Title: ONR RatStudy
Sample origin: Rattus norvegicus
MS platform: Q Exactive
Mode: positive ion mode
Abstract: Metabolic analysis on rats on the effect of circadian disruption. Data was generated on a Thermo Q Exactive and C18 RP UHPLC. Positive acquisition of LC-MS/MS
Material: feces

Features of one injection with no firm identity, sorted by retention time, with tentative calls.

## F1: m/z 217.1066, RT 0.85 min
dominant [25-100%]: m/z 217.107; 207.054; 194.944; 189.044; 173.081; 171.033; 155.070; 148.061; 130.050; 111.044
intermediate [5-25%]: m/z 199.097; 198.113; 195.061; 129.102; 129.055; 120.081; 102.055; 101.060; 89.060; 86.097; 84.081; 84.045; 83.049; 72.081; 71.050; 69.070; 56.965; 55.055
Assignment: Ion formula probably C9H14N4NaO+. This scan alone may not settle the call.

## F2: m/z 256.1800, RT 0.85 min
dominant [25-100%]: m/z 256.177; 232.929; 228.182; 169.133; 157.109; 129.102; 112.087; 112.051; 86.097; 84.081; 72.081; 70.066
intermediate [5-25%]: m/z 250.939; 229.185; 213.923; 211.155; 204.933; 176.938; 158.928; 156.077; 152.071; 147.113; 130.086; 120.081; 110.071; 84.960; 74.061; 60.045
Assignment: Small ions: 120.081 C8H10N+, 86.097 C5H12N+, 84.081 C5H10N+, 72.081 C4H10N+, 70.066 C4H8N+. Formula: undetermined. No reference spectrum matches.

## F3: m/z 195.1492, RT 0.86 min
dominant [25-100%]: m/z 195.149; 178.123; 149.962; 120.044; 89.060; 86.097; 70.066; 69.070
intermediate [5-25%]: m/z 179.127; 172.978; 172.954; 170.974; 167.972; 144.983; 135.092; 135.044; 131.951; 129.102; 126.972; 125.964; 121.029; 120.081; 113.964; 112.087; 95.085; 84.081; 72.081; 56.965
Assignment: C11H19N2O+; most likely C11H15NO as [M+NH4]+. No structure assigned.
Fragment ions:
195.149 = C11H19N2O+ precursor
178.123 = C11H16NO+
135.092 = C8H11N2+
129.102 = C6H13N2O+
120.081 = C8H10N+
95.085 = C7H11+
86.097 = C5H12N+
84.081 = C5H10N+
72.081 = C4H10N+
70.066 = C4H8N+
69.070 = C5H9+
